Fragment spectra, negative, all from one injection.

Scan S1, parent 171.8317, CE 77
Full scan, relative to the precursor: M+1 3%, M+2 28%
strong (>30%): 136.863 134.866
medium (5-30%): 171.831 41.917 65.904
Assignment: Reads as inorganic or metal-containing ion. A better scan would help confirm this. Confidence 0.78. RT = 18.2 min

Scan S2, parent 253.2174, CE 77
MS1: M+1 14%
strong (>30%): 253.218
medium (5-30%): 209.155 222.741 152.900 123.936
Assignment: Ion C16H29O2-, likely [M-H]- of C16H30O2; structure open. RT = 18.2 min

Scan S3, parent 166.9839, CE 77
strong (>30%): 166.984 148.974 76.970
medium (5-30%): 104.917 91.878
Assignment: Reads as inorganic or metal-containing ion. Confidence 0.65. RT = 18.2 min

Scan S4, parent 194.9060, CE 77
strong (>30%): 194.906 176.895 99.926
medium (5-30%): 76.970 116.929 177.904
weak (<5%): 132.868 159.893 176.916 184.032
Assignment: Reads as inorganic or metal-containing ion. Confidence 0.80. RT = 18.2 min

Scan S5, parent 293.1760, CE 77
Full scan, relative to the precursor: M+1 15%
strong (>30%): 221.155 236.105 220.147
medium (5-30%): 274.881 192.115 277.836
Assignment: Ranked ion formulas (unconfirmed): C17H25O4-, score 0.90. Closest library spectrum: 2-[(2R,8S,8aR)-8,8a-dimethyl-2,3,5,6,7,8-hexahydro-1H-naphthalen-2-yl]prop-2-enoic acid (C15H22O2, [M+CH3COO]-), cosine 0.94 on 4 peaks; too weak to name it. RT = 18.2 min

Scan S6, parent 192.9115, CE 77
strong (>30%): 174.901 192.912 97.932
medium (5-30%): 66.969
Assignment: Reads as inorganic or metal-containing ion. Confidence 0.80. RT = 18.2 min

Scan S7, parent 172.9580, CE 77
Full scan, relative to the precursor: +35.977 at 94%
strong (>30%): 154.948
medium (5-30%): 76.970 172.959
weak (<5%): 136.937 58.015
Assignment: Neutral losses: H2O to 154.948. Tentative composition C2H5O5S2-. A better scan would help confirm this. Confidence 0.77. RT = 18.2 min

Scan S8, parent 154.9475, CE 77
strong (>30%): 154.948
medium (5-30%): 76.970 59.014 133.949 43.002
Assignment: Tentative composition C2H3O4S2-. A better scan would help confirm this. Confidence 0.82. The spectrum may be mixed. RT = 18.2 min

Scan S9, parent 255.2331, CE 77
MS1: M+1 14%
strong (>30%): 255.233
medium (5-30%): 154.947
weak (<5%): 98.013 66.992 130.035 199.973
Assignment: Tentative composition C16H31O2-. RT = 18.2 min

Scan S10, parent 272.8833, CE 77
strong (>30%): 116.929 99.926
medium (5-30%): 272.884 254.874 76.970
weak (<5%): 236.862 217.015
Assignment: Reads as inorganic or metal-containing ion. A better scan would help confirm this. Confidence 0.78. RT = 18.2 min

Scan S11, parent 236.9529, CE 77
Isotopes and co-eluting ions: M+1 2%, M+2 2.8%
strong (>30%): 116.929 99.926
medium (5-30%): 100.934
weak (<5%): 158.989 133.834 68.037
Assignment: Reads as inorganic or metal-containing ion. A better scan would help confirm this. Confidence 0.78. RT = 18.2 min

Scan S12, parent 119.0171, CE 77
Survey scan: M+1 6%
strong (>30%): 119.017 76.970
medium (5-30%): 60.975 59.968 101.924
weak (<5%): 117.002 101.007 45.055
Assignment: Neutral losses: C3H6 to 76.970. Tentative composition C4H7O2S-. Confidence 0.51. RT = 18.2 min

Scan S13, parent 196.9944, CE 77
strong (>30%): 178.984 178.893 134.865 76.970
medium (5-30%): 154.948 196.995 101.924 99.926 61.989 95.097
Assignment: Reads as inorganic or metal-containing ion. Confidence 0.80. The spectrum may be mixed. RT = 18.2 min

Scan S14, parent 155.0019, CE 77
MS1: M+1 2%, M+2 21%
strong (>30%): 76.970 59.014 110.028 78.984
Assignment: Fragments: 76.970 CHO2S-, 59.014 C2H3O2-. Tentative composition C3H7O5S-. Confidence 0.89. RT = 18.2 min.
Chance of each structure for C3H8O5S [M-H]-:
  methyl 2,2-dihydroxyethanesulfonate, COS(=O)(=O)CC(O)O 0.10
  something else 0.90

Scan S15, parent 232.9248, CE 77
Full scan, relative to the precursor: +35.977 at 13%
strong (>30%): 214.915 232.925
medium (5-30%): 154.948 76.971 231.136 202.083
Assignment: Reads as inorganic or metal-containing ion. Confidence 0.65. RT = 18.2 min

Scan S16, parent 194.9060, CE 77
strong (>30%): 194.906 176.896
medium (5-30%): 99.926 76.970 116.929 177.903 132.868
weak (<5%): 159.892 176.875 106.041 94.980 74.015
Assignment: Reads as inorganic or metal-containing ion. Confidence 0.80. RT = 18.2 min

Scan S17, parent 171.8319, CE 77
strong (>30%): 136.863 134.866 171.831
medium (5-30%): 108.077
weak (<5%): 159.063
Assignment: Reads as inorganic or metal-containing ion. Confidence 0.65. RT = 18.2 min

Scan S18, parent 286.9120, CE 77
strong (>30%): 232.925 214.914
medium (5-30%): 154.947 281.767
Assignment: Reads as inorganic or metal-containing ion. A better scan would help confirm this. Confidence 0.78. RT = 18.2 min

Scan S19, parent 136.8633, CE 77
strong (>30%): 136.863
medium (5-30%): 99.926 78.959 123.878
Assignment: Reads as inorganic or metal-containing ion. A better scan would help confirm this. Confidence 0.78. The spectrum may be mixed. RT = 18.2 min

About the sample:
Source: Escherichia coli
Acquired on: Thermo Orbitrap Exploris 240
Run details: material: bacterial cell pellet; time: 0 h; strain: clinical isolate; dose: 4x MIC
Dataset: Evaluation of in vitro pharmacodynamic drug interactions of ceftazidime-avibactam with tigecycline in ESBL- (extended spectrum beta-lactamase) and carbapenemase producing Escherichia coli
